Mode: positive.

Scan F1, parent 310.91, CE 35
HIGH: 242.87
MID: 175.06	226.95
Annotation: Likely inorganic or metal-containing ion. Confidence 0.65. Retention 639 s.

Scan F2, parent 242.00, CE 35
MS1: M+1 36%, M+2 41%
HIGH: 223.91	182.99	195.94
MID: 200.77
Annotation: Likely inorganic or metal-containing ion. Confidence 0.65. Retention 579 s.

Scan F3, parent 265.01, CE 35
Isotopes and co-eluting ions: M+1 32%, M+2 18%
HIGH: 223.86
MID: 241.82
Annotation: Likely inorganic or metal-containing ion. A better scan would help confirm this. Confidence 0.78. Retention 549 s.

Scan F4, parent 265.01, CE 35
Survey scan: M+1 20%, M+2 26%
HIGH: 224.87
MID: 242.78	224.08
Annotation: Likely inorganic or metal-containing ion. Confidence 0.65. Retention 614 s.

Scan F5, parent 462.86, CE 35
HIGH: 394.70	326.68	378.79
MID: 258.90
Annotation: Likely inorganic or metal-containing ion. Confidence 0.65. Retention 642 s.

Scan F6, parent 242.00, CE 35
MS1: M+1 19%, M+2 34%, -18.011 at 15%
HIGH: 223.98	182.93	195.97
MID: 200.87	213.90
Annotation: Likely inorganic or metal-containing ion. Confidence 0.80. Retention 557 s.

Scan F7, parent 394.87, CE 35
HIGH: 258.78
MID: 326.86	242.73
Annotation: Likely inorganic or metal-containing ion. Confidence 0.65. Retention 637 s.

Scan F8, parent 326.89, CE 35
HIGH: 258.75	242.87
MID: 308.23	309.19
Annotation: Likely inorganic or metal-containing ion. Confidence 0.65. Retention 638 s.

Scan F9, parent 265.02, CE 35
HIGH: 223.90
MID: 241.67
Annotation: Likely inorganic or metal-containing ion. A better scan would help confirm this. Confidence 0.78. The spectrum may be mixed. Retention 577 s.

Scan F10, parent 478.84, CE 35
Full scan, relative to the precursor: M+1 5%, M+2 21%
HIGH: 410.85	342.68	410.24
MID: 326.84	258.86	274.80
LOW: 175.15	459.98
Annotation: Likely inorganic or metal-containing ion. Confidence 0.65. Retention 642 s.

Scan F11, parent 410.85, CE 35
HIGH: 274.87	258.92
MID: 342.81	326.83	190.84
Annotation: Likely inorganic or metal-containing ion. Confidence 0.65. Retention 642 s.

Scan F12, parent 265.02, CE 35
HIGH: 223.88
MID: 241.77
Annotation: Likely inorganic or metal-containing ion. A better scan would help confirm this. Confidence 0.78. The spectrum may be mixed. Retention 574 s.

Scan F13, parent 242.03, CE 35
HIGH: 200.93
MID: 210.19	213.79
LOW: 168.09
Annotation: Likely inorganic or metal-containing ion. Confidence 0.65. Retention 541 s.

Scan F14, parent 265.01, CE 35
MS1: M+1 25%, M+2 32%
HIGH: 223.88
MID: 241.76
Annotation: Likely inorganic or metal-containing ion. A better scan would help confirm this. Confidence 0.78. Retention 551 s.

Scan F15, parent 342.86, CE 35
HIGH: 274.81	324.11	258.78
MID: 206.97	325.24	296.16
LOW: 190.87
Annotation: Likely inorganic or metal-containing ion. Confidence 0.65. Retention 643 s.

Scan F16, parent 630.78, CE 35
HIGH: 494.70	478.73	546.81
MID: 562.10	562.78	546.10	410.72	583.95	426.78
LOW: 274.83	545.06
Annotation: Likely inorganic or metal-containing ion. Confidence 0.65. Retention 646 s.

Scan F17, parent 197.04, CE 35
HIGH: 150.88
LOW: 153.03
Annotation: Likely inorganic or metal-containing ion. Confidence 0.65. Retention 601 s.

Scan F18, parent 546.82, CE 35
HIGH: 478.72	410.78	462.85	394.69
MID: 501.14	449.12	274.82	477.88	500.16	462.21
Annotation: Likely inorganic or metal-containing ion. Confidence 0.65. Retention 640 s.

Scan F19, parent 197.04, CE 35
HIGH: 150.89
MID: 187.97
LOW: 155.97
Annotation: Likely inorganic or metal-containing ion. Confidence 0.65. The spectrum may be mixed. Retention 576 s.

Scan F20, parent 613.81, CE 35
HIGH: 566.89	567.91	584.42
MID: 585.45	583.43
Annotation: Likely inorganic or metal-containing ion. Confidence 0.65. Retention 594 s.

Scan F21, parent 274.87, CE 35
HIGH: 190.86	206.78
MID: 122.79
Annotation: Likely inorganic or metal-containing ion. Confidence 0.80. Retention 645 s.

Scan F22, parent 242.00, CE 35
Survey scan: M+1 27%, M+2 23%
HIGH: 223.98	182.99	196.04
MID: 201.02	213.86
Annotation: Likely inorganic or metal-containing ion. A better scan would help confirm this. Confidence 0.78. Retention 602 s.

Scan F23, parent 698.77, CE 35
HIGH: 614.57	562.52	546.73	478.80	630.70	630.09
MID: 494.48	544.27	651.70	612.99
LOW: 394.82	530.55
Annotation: Likely inorganic or metal-containing ion. Confidence 0.65. Retention 647 s.

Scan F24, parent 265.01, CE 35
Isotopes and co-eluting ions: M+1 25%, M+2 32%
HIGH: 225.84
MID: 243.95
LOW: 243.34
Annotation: Likely inorganic or metal-containing ion. A better scan would help confirm this. Confidence 0.78. Retention 552 s.

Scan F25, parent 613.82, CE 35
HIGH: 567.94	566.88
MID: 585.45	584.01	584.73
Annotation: Likely inorganic or metal-containing ion. Confidence 0.65. The spectrum may be mixed. Retention 571 s.

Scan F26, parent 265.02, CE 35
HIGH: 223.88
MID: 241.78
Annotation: Likely inorganic or metal-containing ion. A better scan would help confirm this. Confidence 0.74. Retention 576 s.

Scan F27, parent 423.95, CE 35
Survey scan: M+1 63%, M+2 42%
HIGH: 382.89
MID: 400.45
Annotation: Likely inorganic or metal-containing ion. Confidence 0.65. Retention 559 s.

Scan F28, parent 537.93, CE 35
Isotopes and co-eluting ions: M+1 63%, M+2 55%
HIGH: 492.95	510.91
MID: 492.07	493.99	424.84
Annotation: Likely inorganic or metal-containing ion. Confidence 0.65. Retention 582 s.

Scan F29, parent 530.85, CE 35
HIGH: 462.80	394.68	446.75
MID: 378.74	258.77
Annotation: Likely inorganic or metal-containing ion. Confidence 0.65. Retention 641 s.

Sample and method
Listed for the study as a whole: food metagenome, blank sample
MS platform: LTQ-FT (Thermo Fisher Scientific)
This injection: food: Tofu; organism: food metagenome
Title: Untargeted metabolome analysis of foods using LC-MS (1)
